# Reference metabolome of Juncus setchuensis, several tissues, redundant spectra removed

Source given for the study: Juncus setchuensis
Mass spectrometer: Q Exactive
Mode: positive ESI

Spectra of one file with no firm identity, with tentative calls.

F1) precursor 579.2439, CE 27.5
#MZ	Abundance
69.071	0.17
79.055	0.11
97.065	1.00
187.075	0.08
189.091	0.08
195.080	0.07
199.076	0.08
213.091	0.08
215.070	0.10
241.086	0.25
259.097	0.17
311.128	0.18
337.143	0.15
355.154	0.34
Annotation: Tentative composition C29H39O12+. (p = 0.83).
Annotated peaks: 69.071 C5H9+ | 79.055 C6H7+ | 97.065 C6H9O+ | 187.075 C12H11O2+ | 189.091 C12H13O2+ | 195.080 C14H11O+ | 199.076 C13H11O2+ | 213.091 C14H13O2+ | 215.070 C13H11O3+ | 241.086 C15H13O3+ | 259.097 C15H15O4+ | 311.128 C19H19O4+ | 355.154 C21H23O5+

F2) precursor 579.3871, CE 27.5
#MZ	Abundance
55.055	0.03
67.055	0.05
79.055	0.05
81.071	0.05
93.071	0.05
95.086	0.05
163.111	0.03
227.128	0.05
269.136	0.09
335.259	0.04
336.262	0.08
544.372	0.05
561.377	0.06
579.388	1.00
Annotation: Precursor loses H2O to 561.377. Low-mass fragments fit 95.086 C7H11+.

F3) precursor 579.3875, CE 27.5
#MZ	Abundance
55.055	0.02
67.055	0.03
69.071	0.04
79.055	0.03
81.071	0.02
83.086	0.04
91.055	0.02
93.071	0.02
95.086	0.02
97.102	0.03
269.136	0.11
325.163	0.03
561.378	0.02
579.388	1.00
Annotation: Precursor loses H2O to 561.378. Low-mass fragments fit 97.102 C7H13+, 95.086 C7H11+.

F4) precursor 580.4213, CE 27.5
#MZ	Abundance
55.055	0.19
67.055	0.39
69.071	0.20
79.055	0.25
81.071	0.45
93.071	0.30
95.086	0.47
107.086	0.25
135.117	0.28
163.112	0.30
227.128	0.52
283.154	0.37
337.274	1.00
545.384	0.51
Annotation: Tentative composition C33H58NO7+.
Annotated peaks: 55.055 C4H7+ | 67.055 C5H7+ | 69.071 C5H9+ | 79.055 C6H7+ | 81.071 C6H9+ | 93.071 C7H9+ | 95.086 C7H11+ | 107.086 C8H11+ | 135.117 C10H15+ | 163.112 C11H15O+ | 227.128 C12H19O4+ | 283.154 C15H23O5+ | 337.274 C21H37O3+ | 545.384 C33H53O6+ loss of H2O + NH3

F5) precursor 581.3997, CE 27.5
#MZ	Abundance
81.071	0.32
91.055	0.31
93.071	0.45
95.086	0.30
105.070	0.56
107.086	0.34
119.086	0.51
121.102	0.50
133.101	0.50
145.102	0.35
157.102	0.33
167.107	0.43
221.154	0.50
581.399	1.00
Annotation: Likely formula C40H52O3 ([M+H]+, ion C40H53O3+). (p = 0.76).
Annotated peaks: 81.071 C6H9+ | 91.055 C7H7+ | 93.071 C7H9+ | 95.086 C7H11+ | 105.070 C8H9+ | 107.086 C8H11+ | 119.086 C9H11+ | 121.102 C9H13+ | 133.101 C10H13+ | 145.102 C11H13+ | 157.102 C12H13+ | 167.107 C10H15O2+ | 221.154 C14H21O2+ | 581.399 precursor

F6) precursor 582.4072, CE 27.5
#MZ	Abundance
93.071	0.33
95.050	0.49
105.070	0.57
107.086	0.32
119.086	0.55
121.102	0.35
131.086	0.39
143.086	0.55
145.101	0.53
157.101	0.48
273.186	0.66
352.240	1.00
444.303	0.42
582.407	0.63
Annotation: Low-mass fragments fit 157.101 C12H13+, 145.101 C11H13+, 143.086 C11H11+, 131.086 C10H11+, 121.102 C9H13+, 119.086 C9H11+, 107.086 C8H11+, 105.070 C8H9+, 95.050 C6H7O+, 93.071 C7H9+.

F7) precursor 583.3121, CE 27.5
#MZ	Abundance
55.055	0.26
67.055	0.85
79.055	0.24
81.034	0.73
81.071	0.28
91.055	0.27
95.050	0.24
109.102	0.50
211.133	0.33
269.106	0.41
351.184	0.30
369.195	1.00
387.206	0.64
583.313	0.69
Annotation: The ion is C30H47O11+. (p = 0.99).
Annotated peaks: 55.055 C4H7+ | 67.055 C5H7+ | 79.055 C6H7+ | 81.034 C5H5O+ | 81.071 C6H9+ | 91.055 C7H7+ | 95.050 C6H7O+ | 109.102 C8H13+ | 211.133 C12H19O3+ | 583.313 precursor

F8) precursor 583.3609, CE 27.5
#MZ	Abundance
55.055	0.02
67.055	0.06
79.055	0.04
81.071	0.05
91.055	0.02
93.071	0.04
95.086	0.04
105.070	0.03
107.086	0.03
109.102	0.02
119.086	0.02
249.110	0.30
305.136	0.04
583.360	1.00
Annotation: Likely formula C33H52O7 ([M+Na]+, ion C33H52NaO7+). (p = 0.90).
Annotated peaks: 55.055 C4H7+ | 67.055 C5H7+ | 79.055 C6H7+ | 81.071 C6H9+ | 91.055 C7H7+ | 93.071 C7H9+ | 95.086 C7H11+ | 105.070 C8H9+ | 107.086 C8H11+ | 109.102 C8H13+ | 119.086 C9H11+ | 249.110 C12H18NaO4+ | 305.136 C15H22NaO5+ | 583.360 precursor

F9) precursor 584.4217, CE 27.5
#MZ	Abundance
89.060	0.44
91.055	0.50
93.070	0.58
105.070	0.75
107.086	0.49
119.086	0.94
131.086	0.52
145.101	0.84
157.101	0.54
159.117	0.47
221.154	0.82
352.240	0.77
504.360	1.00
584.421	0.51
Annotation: Low-mass fragments fit 159.117 C12H15+, 157.101 C12H13+, 145.101 C11H13+, 131.086 C10H11+, 119.086 C9H11+, 107.086 C8H11+, 105.070 C8H9+, 93.070 C7H9+, 91.055 C7H7+, 89.060 C4H9O2+. Often a marker: 91.055 (benzyl or tropylium), 89.060 (polyethylene glycol unit); isomers are possible.

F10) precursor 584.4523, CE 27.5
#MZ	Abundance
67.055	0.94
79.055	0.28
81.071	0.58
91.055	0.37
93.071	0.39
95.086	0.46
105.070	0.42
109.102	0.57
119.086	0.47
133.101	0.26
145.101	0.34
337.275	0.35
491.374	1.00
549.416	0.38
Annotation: Likely formula C33H58O7 ([M+NH4]+, ion C33H62NO7+). (p = 0.76).
Annotated peaks: 67.055 C5H7+ | 79.055 C6H7+ | 81.071 C6H9+ | 91.055 C7H7+ | 93.071 C7H9+ | 95.086 C7H11+ | 105.070 C8H9+ | 109.102 C8H13+ | 119.086 C9H11+ | 133.101 C10H13+ | 145.101 C11H13+ | 337.275 C21H37O3+ | 491.374 C30H51O5+ loss of C3H11NO2 | 549.416 C33H57O6+ loss of H2O + NH3

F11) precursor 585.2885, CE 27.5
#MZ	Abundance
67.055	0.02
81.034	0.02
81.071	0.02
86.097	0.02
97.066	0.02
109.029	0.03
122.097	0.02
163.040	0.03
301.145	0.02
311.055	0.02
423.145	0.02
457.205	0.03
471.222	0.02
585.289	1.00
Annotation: Low-mass fragments fit 122.097 C8H12N+, 109.029 C6H5O2+, 97.066 C6H9O+.

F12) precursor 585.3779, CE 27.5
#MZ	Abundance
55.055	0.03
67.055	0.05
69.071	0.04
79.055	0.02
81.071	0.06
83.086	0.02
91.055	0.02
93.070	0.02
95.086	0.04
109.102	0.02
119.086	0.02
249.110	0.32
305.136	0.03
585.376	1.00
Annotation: Likely formula C33H54O7 ([M+Na]+, ion C33H54NaO7+). (p = 0.77).
Annotated peaks: 55.055 C4H7+ | 67.055 C5H7+ | 69.071 C5H9+ | 79.055 C6H7+ | 81.071 C6H9+ | 83.086 C6H11+ | 91.055 C7H7+ | 93.070 C7H9+ | 95.086 C7H11+ | 109.102 C8H13+ | 119.086 C9H11+ | 249.110 C12H18NaO4+ | 305.136 C15H22NaO5+ | 585.376 precursor

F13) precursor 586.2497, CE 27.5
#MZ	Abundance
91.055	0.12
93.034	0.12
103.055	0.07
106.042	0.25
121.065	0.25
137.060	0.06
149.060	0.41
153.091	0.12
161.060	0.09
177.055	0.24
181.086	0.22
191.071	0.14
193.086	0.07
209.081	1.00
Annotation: Tentatively Citrusin B, COc1cc(C(O)C(CO)Oc2c(OC)cc(C=CCO)cc2OC)ccc1OC1OC(CO)C(O)C(O)C1O or a related isomer (C27H36O13, [M+NH4]+). (p = 0.52).
Possible structures for C27H36O13 [M+NH4]+ (probability): Citrusin B, COc1cc(C(O)C(CO)Oc2c(OC)cc(C=CCO)cc2OC)ccc1OC1OC(CO)C(O)C(O)C1O 29% | Guaiacylglycerol beta-sinapyl ether 7-O-glucoside, COc1cc(C(OC2OC(CO)C(O)C(O)C2O)C(CO)Oc2c(OC)cc(C=CCO)cc2OC)ccc1O 11% | COc1cc(C(O)C(CO)Oc2c(OC)cc(C=CCOC3OC(CO)C(O)C(O)C3O)cc2OC)ccc1O 3% | other 57%
Annotated peaks: 91.055 C7H7+ | 93.034 C6H5O+ | 103.055 C8H7+ | 106.042 C7H6O+• | 121.065 C8H9O+ | 137.060 C8H9O2+ | 149.060 C9H9O2+ | 153.091 C9H13O2+ | 161.060 C10H9O2+ | 177.055 C10H9O3+ | 181.086 C10H13O3+ | 191.071 C11H11O3+ | 193.086 C11H13O3+ | 209.081 C11H13O4+

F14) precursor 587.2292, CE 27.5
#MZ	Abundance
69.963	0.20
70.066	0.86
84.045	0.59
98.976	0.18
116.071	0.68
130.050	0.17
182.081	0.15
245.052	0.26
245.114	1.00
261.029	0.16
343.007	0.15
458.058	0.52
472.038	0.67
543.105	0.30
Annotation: Low-mass fragments fit 130.050 C5H8NO3+, 116.071 C5H10NO2+.

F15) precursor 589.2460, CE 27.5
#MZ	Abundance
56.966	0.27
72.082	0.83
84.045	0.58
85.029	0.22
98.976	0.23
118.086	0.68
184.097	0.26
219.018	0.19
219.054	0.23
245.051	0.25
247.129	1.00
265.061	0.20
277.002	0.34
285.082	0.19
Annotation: Low-mass fragments fit 118.086 C5H12NO2+, 85.029 C4H5O2+.
